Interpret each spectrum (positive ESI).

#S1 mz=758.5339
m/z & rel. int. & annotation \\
81.0703 & 23 & C6H9+ \\
95.0856 & 29 & C7H11+ \\
121.1015 & 20 & C9H13+ \\
135.1167 & 21 & C10H15+ \\
179.1425 & 23 & C12H19O+ \\
277.2169 & 23 & C18H29O2+ \\
285.2432 & 54 & C17H33O3+ \\
309.2429 & 22 & C19H33O3+ \\
311.2585 & 55 & C19H35O3+ \\
561.4512 & 100 & C35H61O5+ (loss of C6H16NO4P) \\
Call: Best ion formula, uncertain: C41H77NO9P+. Estimated probability 0.61. RT = 8.7 min

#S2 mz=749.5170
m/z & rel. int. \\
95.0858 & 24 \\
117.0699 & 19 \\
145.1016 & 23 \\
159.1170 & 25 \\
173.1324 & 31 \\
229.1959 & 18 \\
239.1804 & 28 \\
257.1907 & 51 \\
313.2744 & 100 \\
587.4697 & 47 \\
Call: Ranked ion formulas (unconfirmed): C38H73N2O12+ 0.36. Low-mass fragments fit 173.1324 C13H17+, 159.1170 C12H15+, 145.1016 C11H13+, 117.0699 C9H9+, 95.0858 C7H11+. RT = 8.6 min

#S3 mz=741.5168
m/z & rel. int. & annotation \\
81.0701 & 18 & C6H9+ \\
95.0857 & 12 & C7H11+ \\
179.1433 & 12 & C12H19O+ \\
223.2056 & 20 & C15H27O+ \\
277.2171 & 14 & C18H29O2+ \\
285.2429 & 27 & C17H33O3+ \\
311.2579 & 100 & C19H35O3+ \\
313.2728 & 11 &  \\
325.2391 & 14 &  \\
561.4520 & 47 & C35H61O5+ (loss of C6H12O6) \\
Call: Best ion formula, uncertain: C41H73O11+. Estimated probability 0.51. RT = 8.9 min

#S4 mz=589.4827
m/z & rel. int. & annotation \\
95.0856 & 24 & C7H11+ \\
119.0855 & 24 & C9H11+ \\
138.0678 & 32 & C8H10O2+• \\
161.1328 & 28 & C12H17+ \\
175.1484 & 39 & C13H19+ \\
177.0913 & 44 & C11H13O2+ \\
241.1955 & 39 & C18H25+ \\
259.2057 & 62 & C18H27O+ \\
313.2743 & 100 & C19H37O3+ \\
333.2495 & 45 &  \\
Call: Ion C37H65O5+, likely [M+H]+ of C37H64O5; structure open. Likely class: Glycerolipids. Estimated probability 0.89. RT = 9.1 min

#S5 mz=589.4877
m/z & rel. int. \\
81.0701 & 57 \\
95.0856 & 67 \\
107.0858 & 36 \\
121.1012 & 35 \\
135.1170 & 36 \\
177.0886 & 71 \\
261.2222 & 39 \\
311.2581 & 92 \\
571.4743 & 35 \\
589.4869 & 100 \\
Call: Low-mass fragments fit 135.1170 C10H15+, 121.1012 C9H13+, 107.0858 C8H11+, 95.0856 C7H11+, 81.0701 C6H9+. RT = 8.7 min

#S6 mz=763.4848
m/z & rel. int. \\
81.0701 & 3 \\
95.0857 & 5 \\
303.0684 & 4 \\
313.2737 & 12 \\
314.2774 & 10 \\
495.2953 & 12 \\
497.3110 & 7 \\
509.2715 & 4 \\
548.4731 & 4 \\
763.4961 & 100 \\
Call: Low-mass fragments fit 95.0857 C7H11+, 81.0701 C6H9+. RT = 9.2 min

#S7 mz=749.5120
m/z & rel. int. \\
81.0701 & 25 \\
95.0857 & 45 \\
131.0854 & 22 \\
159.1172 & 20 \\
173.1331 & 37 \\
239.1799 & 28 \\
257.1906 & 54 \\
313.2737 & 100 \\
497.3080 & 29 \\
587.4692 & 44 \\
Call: Low-mass fragments fit 173.1331 C13H17+, 159.1172 C12H15+, 131.0854 C10H11+, 95.0857 C7H11+, 81.0701 C6H9+. RT = 8.6 min

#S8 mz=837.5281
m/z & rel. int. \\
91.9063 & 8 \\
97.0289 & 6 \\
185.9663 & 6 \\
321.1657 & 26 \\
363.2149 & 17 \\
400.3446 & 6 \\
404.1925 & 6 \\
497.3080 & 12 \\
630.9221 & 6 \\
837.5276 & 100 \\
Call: Low-mass fragments fit 97.0289 C5H5O2+. RT = 8.7 min

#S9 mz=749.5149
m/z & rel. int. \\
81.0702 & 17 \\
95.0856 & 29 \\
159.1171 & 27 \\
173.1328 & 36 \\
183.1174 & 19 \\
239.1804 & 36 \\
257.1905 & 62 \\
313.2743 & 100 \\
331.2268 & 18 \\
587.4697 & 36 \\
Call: Ranked ion formulas (unconfirmed): C50H69O5+ 0.57; C43H74O8P+ 0.09. Top candidate: [M+H]+ of C50H68O5. If C50H69O5+: main product ions: 331.2268 C21H31O3+, 313.2743 C19H37O3+, 257.1905 C18H25O+, 239.1804 C18H23+, 183.1174 C14H15+, 173.1328 C13H17+, 159.1171 C12H15+, 95.0856 C7H11+, 81.0702 C6H9+. RT = 8.6 min

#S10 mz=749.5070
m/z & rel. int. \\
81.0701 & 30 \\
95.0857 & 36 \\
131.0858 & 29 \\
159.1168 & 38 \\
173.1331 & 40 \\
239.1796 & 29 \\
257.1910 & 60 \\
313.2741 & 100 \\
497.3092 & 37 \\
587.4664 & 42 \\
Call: Ranked ion formulas (unconfirmed): C40H69N4O9+ 0.11; C38H74N2O10P+ 0.10. Low-mass fragments fit 173.1331 C13H17+, 159.1168 C12H15+, 131.0858 C10H11+, 95.0857 C7H11+, 81.0701 C6H9+. RT = 8.6 min

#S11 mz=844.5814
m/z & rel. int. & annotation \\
111.0441 & 11 & C6H7O2+ \\
137.0598 & 67 & C8H9O2+ \\
231.1749 & 19 & C16H23O+ \\
249.1857 & 20 & C16H25O2+ \\
277.1800 & 72 & C17H25O3+ \\
295.1903 & 21 & C17H27O4+ \\
339.2899 & 93 & C21H39O3+ \\
351.2153 & 20 &  \\
615.4620 & 100 &  \\
647.4910 & 20 &  \\
Call: Best ion formula, uncertain: C45H82NO13+. Estimated probability 0.65. RT = 8.8 min

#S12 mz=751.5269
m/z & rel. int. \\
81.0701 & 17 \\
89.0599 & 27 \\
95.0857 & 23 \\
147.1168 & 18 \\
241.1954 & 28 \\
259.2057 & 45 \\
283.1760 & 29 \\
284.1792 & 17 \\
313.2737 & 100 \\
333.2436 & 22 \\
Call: Ranked ion formulas (unconfirmed): C45H71N2O7+ 0.26. Low-mass fragments fit 147.1168 C11H15+, 95.0857 C7H11+, 89.0599 C4H9O2+, 81.0701 C6H9+. RT = 9.1 min

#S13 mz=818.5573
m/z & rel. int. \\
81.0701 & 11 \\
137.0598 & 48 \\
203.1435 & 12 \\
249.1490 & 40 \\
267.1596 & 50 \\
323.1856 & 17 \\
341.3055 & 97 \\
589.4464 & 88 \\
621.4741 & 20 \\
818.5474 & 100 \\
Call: Low-mass fragments fit 81.0701 C6H9+. RT = 8.9 min

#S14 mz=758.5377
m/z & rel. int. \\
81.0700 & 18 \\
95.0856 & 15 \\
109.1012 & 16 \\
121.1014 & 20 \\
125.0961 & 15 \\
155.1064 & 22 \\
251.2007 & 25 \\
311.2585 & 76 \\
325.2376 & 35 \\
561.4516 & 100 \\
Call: Ranked ion formulas (unconfirmed): C48H72NO6+ 0.18. Low-mass fragments fit 155.1064 C9H15O2+, 125.0961 C8H13O+, 121.1014 C9H13+, 109.1012 C8H13+, 95.0856 C7H11+, 81.0700 C6H9+. RT = 8.6 min

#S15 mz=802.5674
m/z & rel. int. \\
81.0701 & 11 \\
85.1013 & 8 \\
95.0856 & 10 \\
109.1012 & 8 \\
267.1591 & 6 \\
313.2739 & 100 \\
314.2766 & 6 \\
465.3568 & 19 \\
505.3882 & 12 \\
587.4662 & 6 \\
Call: Low-mass fragments fit 109.1012 C8H13+, 95.0856 C7H11+, 85.1013 C6H13+, 81.0701 C6H9+. RT = 8.5 min

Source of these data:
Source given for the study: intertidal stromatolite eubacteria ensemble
MS platform: Q Exactive
Preparation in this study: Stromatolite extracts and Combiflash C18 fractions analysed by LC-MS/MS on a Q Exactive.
Setting: intertidal pool
Study: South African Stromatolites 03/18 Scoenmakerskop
